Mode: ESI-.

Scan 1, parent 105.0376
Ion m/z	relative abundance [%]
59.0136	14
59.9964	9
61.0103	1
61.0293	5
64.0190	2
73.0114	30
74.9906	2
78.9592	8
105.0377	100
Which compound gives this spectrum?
Losses from the precursor: CH4O to 73.0114. Formula: undetermined. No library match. RT = 100 s Collision energy 40.

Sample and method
Mass spectrometer: Thermo Q Exactive HF-X Orbitrap
Method: data-dependent MS/MS, negative mode
Run type: pooled QC
Sample: chromatography: HILIC; SeQuant ZIC- pHILIC (150 x 2.1mm,5um); material: Brain
Study: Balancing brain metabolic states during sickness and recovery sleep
